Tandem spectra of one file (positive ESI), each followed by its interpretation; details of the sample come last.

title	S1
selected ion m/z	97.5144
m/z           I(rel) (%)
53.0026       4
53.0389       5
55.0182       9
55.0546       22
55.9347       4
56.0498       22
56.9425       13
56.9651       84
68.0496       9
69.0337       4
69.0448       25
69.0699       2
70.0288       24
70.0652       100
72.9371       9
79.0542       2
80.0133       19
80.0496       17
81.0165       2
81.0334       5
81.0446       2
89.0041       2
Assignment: No formula scored well. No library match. Retention time: 6.0 min.

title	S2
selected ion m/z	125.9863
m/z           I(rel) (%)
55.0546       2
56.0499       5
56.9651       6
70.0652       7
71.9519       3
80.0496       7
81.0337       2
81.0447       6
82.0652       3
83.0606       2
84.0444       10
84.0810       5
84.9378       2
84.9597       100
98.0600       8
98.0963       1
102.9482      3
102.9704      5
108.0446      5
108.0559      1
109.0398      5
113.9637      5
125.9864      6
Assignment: Likely calcium adduct ion: CaC3H4NO2+. Retention time: 6.0 min.

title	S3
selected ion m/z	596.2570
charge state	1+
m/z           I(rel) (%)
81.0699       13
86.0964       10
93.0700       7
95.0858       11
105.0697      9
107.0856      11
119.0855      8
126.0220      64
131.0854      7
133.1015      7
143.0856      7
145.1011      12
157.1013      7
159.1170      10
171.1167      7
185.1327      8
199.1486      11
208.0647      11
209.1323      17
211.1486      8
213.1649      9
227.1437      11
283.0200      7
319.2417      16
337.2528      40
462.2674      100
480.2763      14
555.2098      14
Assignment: Ion formula probably C26H46NO10S2+. Class: Steroids and steroid derivatives. Retention time: 5.8 min.
Peak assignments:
  337.2528 C24H33O+
  319.2417 C24H31+
  227.1437 C16H19O+
  211.1486 C16H19+
  209.1323 C16H17+
  208.0647 C7H14NO4S+
  199.1486 C15H19+
  185.1327 C14H17+
  171.1167 C13H15+
  159.1170 C12H15+
  157.1013 C12H13+
  145.1011 C11H13+
  143.0856 C11H11+
  133.1015 C10H13+
  131.0854 C10H11+
  126.0220 C2H8NO3S+
  119.0855 C9H11+
  107.0856 C8H11+
  105.0697 C8H9+
  95.0858 C7H11+
  93.0700 C7H9+
  86.0964 C5H12N+
  81.0699 C6H9+

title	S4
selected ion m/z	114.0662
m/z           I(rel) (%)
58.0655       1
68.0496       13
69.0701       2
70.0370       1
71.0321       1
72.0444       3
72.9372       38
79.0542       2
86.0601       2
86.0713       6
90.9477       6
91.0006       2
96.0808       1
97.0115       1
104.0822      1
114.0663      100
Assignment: Composition C4H8N3O+; not identified further. A better scan would help confirm this. Retention time: 5.9 min.

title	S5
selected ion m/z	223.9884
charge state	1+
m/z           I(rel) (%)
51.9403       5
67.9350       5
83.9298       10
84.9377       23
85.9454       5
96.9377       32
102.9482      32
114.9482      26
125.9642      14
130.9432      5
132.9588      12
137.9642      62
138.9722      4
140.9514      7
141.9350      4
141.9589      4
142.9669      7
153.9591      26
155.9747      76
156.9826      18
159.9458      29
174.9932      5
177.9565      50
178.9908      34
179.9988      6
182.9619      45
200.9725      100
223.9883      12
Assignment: Likely inorganic or metal-containing ion. Retention time: 5.8 min.

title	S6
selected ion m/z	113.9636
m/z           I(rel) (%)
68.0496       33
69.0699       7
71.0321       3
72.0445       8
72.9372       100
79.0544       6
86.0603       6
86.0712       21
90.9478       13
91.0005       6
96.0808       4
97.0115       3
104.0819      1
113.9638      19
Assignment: Likely iron adduct ion: FeC2H4NO+. Retention time: 5.9 min.

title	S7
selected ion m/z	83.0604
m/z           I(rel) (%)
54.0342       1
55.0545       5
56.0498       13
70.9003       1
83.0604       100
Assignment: Likely formula C4H6N2 ([M+H]+, ion C4H7N2+). Retention time: 6.0 min.
Ranked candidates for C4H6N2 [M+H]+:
  Fomepizole, Cc1cn[nH]c1 0.13
  4-methylimidazole, Cc1cnc[nH]1 0.05
  N-methylpyrazole, Cn1cccn1 0.04
  none of these 0.78
Peak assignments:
  83.0604 precursor
  56.0498 C3H6N+
  54.0342 C3H4N+

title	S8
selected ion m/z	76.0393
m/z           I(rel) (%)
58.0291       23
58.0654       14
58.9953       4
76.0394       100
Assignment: Likely formula C2H5NO2 ([M+H]+, ion C2H6NO2+). Class: Carboxylic acids and derivatives. Retention time: 6.0 min.
Ranked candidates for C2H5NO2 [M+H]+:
  Glycine, NCC(=O)O 0.39
  2-hydroxyacetamide, NC(=O)CO 0.03
  none of these 0.58
Peak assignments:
  76.0394 precursor
  58.0291 C2H4NO+

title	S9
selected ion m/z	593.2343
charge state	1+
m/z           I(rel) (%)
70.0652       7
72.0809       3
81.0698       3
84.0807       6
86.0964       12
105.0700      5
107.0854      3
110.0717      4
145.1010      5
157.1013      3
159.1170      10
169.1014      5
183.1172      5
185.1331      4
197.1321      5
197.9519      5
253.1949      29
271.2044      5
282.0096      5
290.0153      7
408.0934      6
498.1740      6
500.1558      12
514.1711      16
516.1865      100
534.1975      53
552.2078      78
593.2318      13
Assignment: Ranked ion formulas (unconfirmed): C28H37N2O12+ 0.75. The first would be C28H36N2O12 as [M+H]+. Assuming C28H37N2O12+: fragment formulas: 552.2078 C26H34NO12+, 534.1975 C26H32NO11+, 516.1865 C26H30NO10+, 514.1711 C26H28NO10+, 500.1558 C25H26NO10+, 408.0934 C18H18NO10+, 290.0153 C9H8NO10+, 282.0096 C7H8NO11+, 253.1949 C19H25+, 197.9519 C2NO10+, 197.1321 C15H17+, 185.1331 C14H17+, 183.1172 C14H15+, 169.1014 C13H13+, 159.1170 C12H15+, 145.1010 C11H13+, 105.0700 C8H9+, 86.0964 C5H12N+, 84.0807 C5H10N+, 70.0652 C4H8N+. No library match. Retention time: 5.9 min.

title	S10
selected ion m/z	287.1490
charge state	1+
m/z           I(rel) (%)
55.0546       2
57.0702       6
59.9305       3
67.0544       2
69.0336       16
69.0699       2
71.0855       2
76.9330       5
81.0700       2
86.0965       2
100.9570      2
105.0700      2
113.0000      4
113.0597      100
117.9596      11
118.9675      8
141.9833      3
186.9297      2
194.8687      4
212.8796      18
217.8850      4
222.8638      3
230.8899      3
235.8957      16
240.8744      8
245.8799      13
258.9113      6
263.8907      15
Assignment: Tentatively C=C(C)C(=O)OCCOCCOCCOC(=O)C(=C)C (C14H22O6, [M+H]+). Retention time: 5.8 min.
Ranked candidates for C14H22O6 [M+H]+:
  C=C(C)C(=O)OCCOCCOCCOC(=O)C(=C)C 0.62
  none of these 0.38
Peak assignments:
  113.0597 C6H9O2+
  69.0336 C4H5O+
  57.0702 C4H9+

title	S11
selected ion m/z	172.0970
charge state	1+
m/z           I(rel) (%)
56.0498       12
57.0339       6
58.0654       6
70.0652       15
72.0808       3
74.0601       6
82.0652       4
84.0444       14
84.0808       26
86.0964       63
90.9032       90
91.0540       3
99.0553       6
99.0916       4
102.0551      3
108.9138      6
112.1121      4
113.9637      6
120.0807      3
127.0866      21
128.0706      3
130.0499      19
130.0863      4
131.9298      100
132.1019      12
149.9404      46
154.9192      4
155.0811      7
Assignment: Ion formula probably C8H14NO3+. Much of the strong signal is not assigned to this ion. Retention time: 5.8 min.

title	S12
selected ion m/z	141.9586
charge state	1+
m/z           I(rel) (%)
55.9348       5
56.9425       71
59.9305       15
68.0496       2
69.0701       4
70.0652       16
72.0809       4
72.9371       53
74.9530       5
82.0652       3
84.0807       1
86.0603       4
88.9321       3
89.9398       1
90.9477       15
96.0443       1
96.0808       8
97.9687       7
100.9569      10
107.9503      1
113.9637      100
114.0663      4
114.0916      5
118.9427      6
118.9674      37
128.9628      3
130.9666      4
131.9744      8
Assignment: Likely inorganic or metal-containing ion. Retention time: 5.9 min.

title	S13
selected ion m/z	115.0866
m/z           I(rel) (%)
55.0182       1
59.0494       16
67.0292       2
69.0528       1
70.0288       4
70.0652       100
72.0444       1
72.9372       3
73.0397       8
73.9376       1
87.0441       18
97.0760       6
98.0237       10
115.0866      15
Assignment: Likely formula C5H10N2O ([M+H]+, ion C5H11N2O+). Class: Carboxylic acids and derivatives. Retention time: 6.0 min.
Ranked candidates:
  3-aminopiperidin-2-one, NC1CCCNC1=O as [M+H]+ 0.16
  prolinamide, NC(=O)C1CCCN1 as [M+H]+ 0.07
  3-amino-5-methylpyrrolidin-2-one, CC1CC(N)C(=O)N1 as [M+H]+ 0.07
  Ornithine, NCCCC(N)C(=O)O as [M+H-H2O]+ 0.06
  none of these 0.64
Peak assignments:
  115.0866 precursor
  97.0760 C5H9N2+
  73.0397 C2H5N2O+
  70.0652 C4H8N+
  59.0494 C3H7O+

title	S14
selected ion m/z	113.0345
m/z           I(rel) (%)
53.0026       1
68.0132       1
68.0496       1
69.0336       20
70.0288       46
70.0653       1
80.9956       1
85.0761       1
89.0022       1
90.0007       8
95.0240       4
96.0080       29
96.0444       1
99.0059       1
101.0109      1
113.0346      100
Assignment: [M+H]+ of C4H4N2O2; a weak lead is Uracil, O=c1cc[nH]c(=O)[nH]1 or something close to it. Class: Diazines. Retention time: 6.0 min.
Ranked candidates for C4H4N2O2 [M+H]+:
  Uracil, O=c1cc[nH]c(=O)[nH]1 0.41
  none of these 0.59
Peak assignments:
  113.0346 precursor
  96.0080 C4H2NO2+
  95.0240 C4H3N2O+
  70.0288 C3H4NO+

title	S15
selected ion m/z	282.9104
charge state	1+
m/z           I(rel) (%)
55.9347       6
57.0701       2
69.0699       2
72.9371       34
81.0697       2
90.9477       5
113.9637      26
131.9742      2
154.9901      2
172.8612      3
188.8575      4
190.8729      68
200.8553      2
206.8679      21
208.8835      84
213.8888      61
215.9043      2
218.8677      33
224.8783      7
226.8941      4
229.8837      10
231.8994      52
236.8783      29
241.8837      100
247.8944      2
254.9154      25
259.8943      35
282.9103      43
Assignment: Likely inorganic or metal-containing ion. Retention time: 5.8 min.

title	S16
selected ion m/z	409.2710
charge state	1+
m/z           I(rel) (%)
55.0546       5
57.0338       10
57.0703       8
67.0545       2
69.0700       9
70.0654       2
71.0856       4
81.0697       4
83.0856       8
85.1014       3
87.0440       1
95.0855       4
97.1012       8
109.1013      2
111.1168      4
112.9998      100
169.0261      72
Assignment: Likely formula C20H41O6P ([M+H]+, ion C20H42O6P+). Retention time: 6.0 min.
Ranked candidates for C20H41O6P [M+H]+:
  CCCCCCCCCCCCCCCC1OCC(COP(=O)(O)OC)O1 (in silico) 0.19
  none of these 0.81
Peak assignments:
  169.0261 C4H10O5P+
  112.9998 CH6O4P+
  111.1168 C8H15+
  97.1012 C7H13+
  95.0855 C7H11+
  83.0856 C6H11+
  71.0856 C5H11+
  69.0700 C5H9+
  57.0703 C4H9+
  57.0338 C3H5O+
  55.0546 C4H7+

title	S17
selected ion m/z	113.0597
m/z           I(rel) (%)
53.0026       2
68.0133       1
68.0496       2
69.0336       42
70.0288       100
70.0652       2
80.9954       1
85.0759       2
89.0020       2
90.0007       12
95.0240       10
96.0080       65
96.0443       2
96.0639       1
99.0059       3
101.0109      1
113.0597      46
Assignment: Composition C6H9O2+; not identified further. Retention time: 6.0 min.

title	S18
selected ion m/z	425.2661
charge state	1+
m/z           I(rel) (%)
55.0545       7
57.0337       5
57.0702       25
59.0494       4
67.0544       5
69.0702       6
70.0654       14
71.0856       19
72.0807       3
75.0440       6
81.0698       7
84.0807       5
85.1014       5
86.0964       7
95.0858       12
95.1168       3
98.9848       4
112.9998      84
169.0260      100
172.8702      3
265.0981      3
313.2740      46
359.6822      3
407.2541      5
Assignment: By mass alone: 95.0858 C7H11+, 86.0964 C5H12N+, 85.1014 C6H13+, 84.0807 C5H10N+, 81.0698 C6H9+, 75.0440 C3H7O2+, 71.0856 C5H11+, 70.0654 C4H8N+, 69.0702 C5H9+, 67.0544 C5H7+, 57.0702 C4H9+, 57.0337 C3H5O+, 55.0545 C4H7+. No formula scored well. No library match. Retention time: 5.8 min.

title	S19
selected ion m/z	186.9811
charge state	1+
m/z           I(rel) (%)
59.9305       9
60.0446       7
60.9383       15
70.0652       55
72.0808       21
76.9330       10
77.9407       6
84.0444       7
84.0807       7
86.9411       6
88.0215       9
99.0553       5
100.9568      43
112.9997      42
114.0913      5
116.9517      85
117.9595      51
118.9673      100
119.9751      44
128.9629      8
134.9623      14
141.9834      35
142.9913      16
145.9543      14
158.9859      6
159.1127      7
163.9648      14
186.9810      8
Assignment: Likely inorganic or metal-containing ion. Retention time: 5.8 min.

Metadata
Source: Mus musculus
MS platform: Q Exactive
Preparation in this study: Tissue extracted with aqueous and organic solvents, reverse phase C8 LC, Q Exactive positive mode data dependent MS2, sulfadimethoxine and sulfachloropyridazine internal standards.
Time: 89 days post infection
Distance from anus: 50 cm
Method: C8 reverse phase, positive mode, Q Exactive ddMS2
Material: small intestine tissue
Treatment: uninfected control
Setting: duodenum
Health: healthy
Title: Mice GIMap Small-Intestine Positive
